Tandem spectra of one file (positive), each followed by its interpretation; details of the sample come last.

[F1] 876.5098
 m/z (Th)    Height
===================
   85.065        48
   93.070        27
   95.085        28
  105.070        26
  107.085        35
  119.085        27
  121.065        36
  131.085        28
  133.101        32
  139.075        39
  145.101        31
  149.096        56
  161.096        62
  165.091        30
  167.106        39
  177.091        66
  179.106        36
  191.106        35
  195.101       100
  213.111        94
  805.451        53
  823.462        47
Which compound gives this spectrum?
Fragments with one fitting formula: 149.096 C10H13O+, 131.085 C10H11+, 121.065 C8H9O+, 119.085 C9H11+, 107.085 C8H11+, 105.070 C8H9+, 95.085 C7H11+, 93.070 C7H9+, 85.065 C5H9O+. No formula scored well. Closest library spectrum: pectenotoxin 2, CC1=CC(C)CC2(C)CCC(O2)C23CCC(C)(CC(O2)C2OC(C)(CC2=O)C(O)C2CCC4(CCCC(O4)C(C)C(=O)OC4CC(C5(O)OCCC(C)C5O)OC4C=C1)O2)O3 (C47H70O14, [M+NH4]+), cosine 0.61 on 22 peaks; too weak to name it. Observed at 10.6 min.

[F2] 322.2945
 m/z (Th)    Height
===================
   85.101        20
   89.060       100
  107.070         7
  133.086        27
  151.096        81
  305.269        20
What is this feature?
Fragments with one fitting formula: 151.096 C6H15O4+, 107.070 C4H11O3+, 89.060 C4H9O2+, 85.101 C6H13+. Commonly read as 89.060 (polyethylene glycol unit), though other structures fit. No formula scored well. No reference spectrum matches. Observed at 10.6 min.

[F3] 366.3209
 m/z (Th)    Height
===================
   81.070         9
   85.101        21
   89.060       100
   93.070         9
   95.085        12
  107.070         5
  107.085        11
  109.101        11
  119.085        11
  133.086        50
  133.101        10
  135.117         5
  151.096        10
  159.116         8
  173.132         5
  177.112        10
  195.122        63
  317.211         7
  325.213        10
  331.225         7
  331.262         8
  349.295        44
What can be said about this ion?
Fragments with one fitting formula: 159.116 C12H15+, 135.117 C10H15+, 119.085 C9H11+, 109.101 C8H13+, 107.085 C8H11+, 95.085 C7H11+, 93.070 C7H9+, 89.060 C4H9O2+, 85.101 C6H13+, 81.070 C6H9+. Commonly read as 89.060 (polyethylene glycol unit), though other structures fit. No formula scored well. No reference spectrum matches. Observed at 10.6 min.

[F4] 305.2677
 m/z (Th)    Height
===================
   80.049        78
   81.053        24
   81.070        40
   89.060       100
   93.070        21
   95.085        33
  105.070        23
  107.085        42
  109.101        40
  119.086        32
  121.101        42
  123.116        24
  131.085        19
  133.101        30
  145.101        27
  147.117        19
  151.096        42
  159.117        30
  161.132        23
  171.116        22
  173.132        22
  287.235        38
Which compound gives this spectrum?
Fragments with one fitting formula: 151.096 C6H15O4+, 105.070 C8H9+, 95.085 C7H11+, 93.070 C7H9+, 89.060 C4H9O2+, 81.070 C6H9+, 80.049 C5H6N+. Commonly read as 89.060 (polyethylene glycol unit), though other structures fit. No formula scored well. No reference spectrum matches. Observed at 10.6 min.

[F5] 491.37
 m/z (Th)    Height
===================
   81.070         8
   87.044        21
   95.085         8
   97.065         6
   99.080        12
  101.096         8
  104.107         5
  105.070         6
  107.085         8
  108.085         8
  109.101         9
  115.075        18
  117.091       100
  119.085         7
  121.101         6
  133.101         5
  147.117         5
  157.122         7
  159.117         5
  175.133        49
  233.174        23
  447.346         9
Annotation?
Fragments with one fitting formula: 159.117 C12H15+, 157.122 C9H17O2+, 119.085 C9H11+, 117.091 C6H13O2+, 115.075 C6H11O2+, 109.101 C8H13+, 107.085 C8H11+, 105.070 C8H9+, 101.096 C6H13O+, 99.080 C6H11O+, 97.065 C6H9O+, 95.085 C7H11+, 87.044 C4H7O2+, 81.070 C6H9+. No formula scored well. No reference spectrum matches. Observed at 10.7 min.

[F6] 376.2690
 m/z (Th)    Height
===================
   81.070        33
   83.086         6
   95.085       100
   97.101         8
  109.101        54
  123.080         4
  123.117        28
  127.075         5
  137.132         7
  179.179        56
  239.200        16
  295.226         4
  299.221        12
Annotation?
Fragments with one fitting formula: 137.132 C10H17+, 123.117 C9H15+, 109.101 C8H13+, 97.101 C7H13+, 95.085 C7H11+, 83.086 C6H11+, 81.070 C6H9+. No formula scored well. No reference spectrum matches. Observed at 10.7 min.

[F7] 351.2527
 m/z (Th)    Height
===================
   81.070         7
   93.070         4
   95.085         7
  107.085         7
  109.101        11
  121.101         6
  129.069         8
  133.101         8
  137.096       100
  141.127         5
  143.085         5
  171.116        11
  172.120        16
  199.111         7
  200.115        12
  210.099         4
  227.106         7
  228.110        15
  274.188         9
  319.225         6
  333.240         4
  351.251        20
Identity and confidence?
Fragments with one fitting formula: 137.096 C9H13O+, 129.069 C10H9+, 109.101 C8H13+, 107.085 C8H11+, 95.085 C7H11+, 81.070 C6H9+. No formula scored well. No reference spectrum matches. Observed at 10.7 min.

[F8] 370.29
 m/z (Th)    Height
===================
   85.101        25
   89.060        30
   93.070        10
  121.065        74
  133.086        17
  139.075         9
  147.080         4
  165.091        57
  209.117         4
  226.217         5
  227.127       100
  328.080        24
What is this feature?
Fragments with one fitting formula: 121.065 C8H9O+, 93.070 C7H9+, 89.060 C4H9O2+, 85.101 C6H13+. Commonly read as 89.060 (polyethylene glycol unit), though other structures fit. No formula scored well. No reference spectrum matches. Observed at 10.7 min.
